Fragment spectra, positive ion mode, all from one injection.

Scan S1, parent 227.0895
strong (>30%): 167.0701 [C9H11O3+] 227.0890 [precursor]
medium (5-30%): 81.0704 [C6H9+] 93.0703 [C7H9+] 95.0496 [C6H7O+] 95.0859 [C7H11+] 97.0651 [C6H9O+] 99.0445 [C5H7O2+] 107.0858 [C8H11+] 109.0650 [C7H9O+] 109.1014 [C8H13+] 111.0806 [C7H11O+] 113.9639 121.1014 123.0806 125.0596 [C7H9O2+] 125.0962 137.0961 149.0596 [C9H9O2+] 149.0959 151.0754 [C9H11O2+] 151.1116 165.0908 167.1065 183.1015 197.0452 209.0806 209.1534
Call: C9H16NaO5+; most likely C9H16O5 as [M+Na]+. No structure assigned. This ion alone may not settle the call. (p = 0.78). tR 1.6 min.

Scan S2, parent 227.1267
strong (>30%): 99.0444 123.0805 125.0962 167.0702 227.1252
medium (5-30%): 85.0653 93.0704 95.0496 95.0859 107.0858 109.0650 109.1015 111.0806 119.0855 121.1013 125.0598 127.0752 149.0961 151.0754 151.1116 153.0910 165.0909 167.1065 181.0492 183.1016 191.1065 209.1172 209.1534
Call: Losses from the precursor: H2O to 209.1172, 2 H2O to 191.1065, C2H4O2 to 167.1065. Fragments with one fitting formula: 151.1116 C10H15O+, 151.0754 C9H11O2+, 127.0752 C7H11O2+, 125.0598 C7H9O2+, 119.0855 C9H11+, 111.0806 C7H11O+, 109.1015 C8H13+, 109.0650 C7H9O+, 107.0858 C8H11+, 99.0444 C5H7O2+, 95.0859 C7H11+, 95.0496 C6H7O+, 93.0704 C7H9+, 85.0653 C5H9O+. tR 1.7 min.

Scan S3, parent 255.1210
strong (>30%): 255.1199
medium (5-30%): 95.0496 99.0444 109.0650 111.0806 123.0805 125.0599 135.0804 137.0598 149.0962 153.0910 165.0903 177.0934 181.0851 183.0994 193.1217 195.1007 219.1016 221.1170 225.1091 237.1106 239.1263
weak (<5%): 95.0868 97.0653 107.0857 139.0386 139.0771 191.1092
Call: Losses from the precursor: H2O to 237.1106, C2H4O2 to 195.1007. Fragments with one fitting formula: 139.0386 C7H7O3+, 137.0598 C8H9O2+, 125.0599 C7H9O2+, 111.0806 C7H11O+, 107.0857 C8H11+, 99.0444 C5H7O2+, 97.0653 C6H9O+. tR 1.7 min.

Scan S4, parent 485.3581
strong (>30%): 102.0917 [C5H12NO+] 485.3582 [precursor]
medium (5-30%): 103.0950 123.1170 [C9H15+] 128.1071 [C7H14NO+] 184.1695 [C11H22NO+ from *C1CC(C)(C)N(CCO)C(C)(C)C1] 302.1959 [C15H28NO5+ from *OC(=O)CCC(=O)OC1CC(C)(C)N(CCO)C(C)(C)C1]
weak (<5%): 84.0813 [C5H10N+ tetrahydropyridinium (piperidine type)]
Call: [M+H]+ of C26H48N2O6, probably CC1(C)CC(OC(=O)CCC(=O)OC2CC(C)(C)N(CCO)C(C)(C)C2)CC(C)(C)N1CCO. (p = 0.72). tR 1.6 min.
Possible structures for C26H48N2O6 [M+H]+ (probability): 72% CC1(C)CC(OC(=O)CCC(=O)OC2CC(C)(C)N(CCO)C(C)(C)C2)CC(C)(C)N1CCO | 4% CCON1C(C)(C)CC(OC(=O)CCC(=O)OC2CC(C)(C)N(OCC)C(C)(C)C2)CC1(C)C | 24% none of these

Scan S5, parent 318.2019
strong (>30%): 85.0401 [C3H5N2O+] 116.0708 [C5H10NO2+] 200.1028 [C8H14N3O3+]
medium (5-30%): 113.0712 [C5H9N2O+] 137.0707 [C7H9N2O+] 159.0762 [C6H11N2O3+] 182.0923 201.1067 261.1303 282.1817 [C14H24N3O3+] 300.1911 [C14H26N3O4+] 318.2016 [precursor]
weak (<5%): 114.0554 115.0869 117.0744 183.0767 203.1385
Call: Ion formula probably C14H28N3O5+. (p = 0.61). tR 1.7 min.

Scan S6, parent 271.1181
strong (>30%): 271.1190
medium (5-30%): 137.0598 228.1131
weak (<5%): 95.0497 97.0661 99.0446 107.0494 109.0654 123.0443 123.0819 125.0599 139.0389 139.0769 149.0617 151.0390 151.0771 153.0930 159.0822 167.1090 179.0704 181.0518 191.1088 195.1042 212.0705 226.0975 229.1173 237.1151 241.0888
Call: Losses from the precursor: HNCO to 228.1131, CH3NO to 226.0975, C6H10O4 to 125.0599, C6H10O5 to 109.0654. Fragments with one fitting formula: 139.0389 C7H7O3+, 137.0598 C8H9O2+, 125.0599 C7H9O2+, 123.0443 C7H7O2+, 109.0654 C7H9O+, 107.0494 C7H7O+, 99.0446 C5H7O2+, 95.0497 C6H7O+. tR 1.6 min.

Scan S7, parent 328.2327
strong (>30%): 89.0602 [C4H9O2+] 133.0860 [C6H13O3+] 283.1748 [C12H27O7+]
medium (5-30%): 116.0708 134.0909 139.0406 177.1123 [C8H17O4+] 200.1026 284.1786 328.2349 [precursor]
weak (<5%): 85.0409 90.0643 123.0453 182.0937 183.1038 195.1251 239.1521 257.0723 283.1464
Call: Tentatively CCOCCOCCOCCOCCOCCOCCO (C14H30O7, [M+NH4]+). (p = 0.60). tR 1.5 min.
Possible structures for C14H30O7 [M+NH4]+ (probability): 60% CCOCCOCCOCCOCCOCCOCCO | 40% none of these

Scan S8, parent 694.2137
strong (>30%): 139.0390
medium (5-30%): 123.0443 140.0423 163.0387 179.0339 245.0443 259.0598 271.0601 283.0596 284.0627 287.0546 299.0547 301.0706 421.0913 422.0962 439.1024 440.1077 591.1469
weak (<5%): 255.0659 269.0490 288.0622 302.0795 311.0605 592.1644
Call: Fragments with one fitting formula: 139.0390 C7H7O3+, 123.0443 C7H7O2+. tR 1.6 min.

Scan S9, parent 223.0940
strong (>30%): 223.0940 [precursor]
weak (<5%): 93.0704 [C7H9+] 95.0496 [C6H7O+] 95.0861 [C7H11+] 97.0652 [C6H9O+] 99.0444 [C5H7O2+] 105.0702 [C8H9+] 107.0859 [C8H11+] 109.0652 [C7H9O+] 111.0807 [C7H11O+] 119.0869 121.0648 [C8H9O+] 121.1012 123.0805 135.0803 137.0597 [C8H9O2+] 137.0961 [C9H13O+] 147.0803 [C10H11O+] 147.1166 149.0961 161.0957 163.0756 [C10H11O2+] 165.0908 [C10H13O2+] 177.0910 205.0844 [C10H14NaO3+] 205.1255 207.0999 207.1376
Call: C10H16NaO4+; most likely C10H16O4 as [M+Na]+. No structure assigned. (p = 0.85). tR 1.6 min.

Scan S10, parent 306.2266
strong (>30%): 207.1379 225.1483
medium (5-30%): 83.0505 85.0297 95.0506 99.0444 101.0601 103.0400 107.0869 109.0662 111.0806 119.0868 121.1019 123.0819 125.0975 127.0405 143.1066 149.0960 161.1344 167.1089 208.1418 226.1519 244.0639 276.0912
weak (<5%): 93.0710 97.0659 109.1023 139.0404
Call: Fragments with one fitting formula: 143.1066 C8H15O2+, 101.0601 C5H9O2+, 99.0444 C5H7O2+. Candidate ion formulas, none certain: C15H32NO5+ (50% of fragment height). tR 1.5 min.

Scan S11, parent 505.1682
strong (>30%): 203.0525 [C6H12NaO6+] 505.1675 [precursor]
medium (5-30%): 123.0441 [C7H7O2+] 137.0598 [C8H9O2+] 139.0391 [C7H7O3+] 204.0560 291.0915 [C8H19O11+] 325.1045 [C17H18NaO5+]
weak (<5%): 165.0566 181.0519 185.0835 203.0260 326.1130
Call: Tentatively Hovetrichoside A, COc1cc(C(CO)C(OC2OC(CO)C(O)C(O)C2O)c2ccc(O)c(OC)c2)ccc1O or a related isomer (C23H30O11, [M+Na]+). Likely class: Stilbenes. (p = 0.62). tR 1.7 min.
Possible structures for C23H30O11 [M+Na]+ (probability): 62% Hovetrichoside A, COc1cc(C(CO)C(OC2OC(CO)C(O)C(O)C2O)c2ccc(O)c(OC)c2)ccc1O | 38% none of these

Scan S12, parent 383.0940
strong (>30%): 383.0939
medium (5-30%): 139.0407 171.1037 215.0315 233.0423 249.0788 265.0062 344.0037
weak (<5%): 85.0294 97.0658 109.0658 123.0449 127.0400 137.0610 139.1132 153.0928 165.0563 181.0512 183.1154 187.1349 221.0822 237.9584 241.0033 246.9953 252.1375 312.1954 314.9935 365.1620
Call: Ion formula probably C15H20NaO10+. This ion alone may not settle the call. tR 1.7 min.

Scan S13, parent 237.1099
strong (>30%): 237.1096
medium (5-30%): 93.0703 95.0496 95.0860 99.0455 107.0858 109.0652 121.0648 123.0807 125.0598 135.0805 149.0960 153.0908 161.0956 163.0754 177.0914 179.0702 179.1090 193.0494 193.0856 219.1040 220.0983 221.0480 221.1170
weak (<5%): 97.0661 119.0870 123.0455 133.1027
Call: Ion formula probably C11H18NaO4+. The call may need more than this one scan. tR 1.6 min.

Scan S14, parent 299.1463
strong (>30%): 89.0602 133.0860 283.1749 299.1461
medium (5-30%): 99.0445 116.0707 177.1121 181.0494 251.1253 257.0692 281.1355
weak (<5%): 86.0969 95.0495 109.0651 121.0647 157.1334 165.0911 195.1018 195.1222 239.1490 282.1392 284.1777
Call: Losses from the precursor: H2O to 281.1355. Fragments with one fitting formula: 133.0860 C6H13O3+, 116.0707 C5H10NO2+, 99.0445 C5H7O2+, 95.0495 C6H7O+, 89.0602 C4H9O2+, 86.0969 C5H12N+. tR 1.6 min.

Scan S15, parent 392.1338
strong (>30%): 149.0233 [C8H5O3+] 151.0389 [C8H7O3+] 303.0860 [C16H15O6+]
medium (5-30%): 123.0441 [C7H7O2+] 139.0389 [C7H7O3+] 147.0440 [C9H7O2+] 150.0268 152.0423 165.0546 [C9H9O3+] 167.0336 [C8H7O4+] 181.0493 [C9H9O4+] 193.0493 [C10H9O4+] 285.0752 [C16H13O5+] 304.0894
weak (<5%): 163.0385 [C9H7O3+] 167.0700 [C9H11O3+]
Call: C19H22NO8+; most likely C19H18O8 as [M+NH4]+. No structure assigned. (p = 0.89). tR 1.5 min.

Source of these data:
Source given for the study: environmental samples
Instrument: Q-Exactive
Preparation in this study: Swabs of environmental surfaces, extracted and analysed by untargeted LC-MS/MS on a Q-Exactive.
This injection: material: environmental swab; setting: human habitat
Project: MS Human Habitat Group 2
Accession: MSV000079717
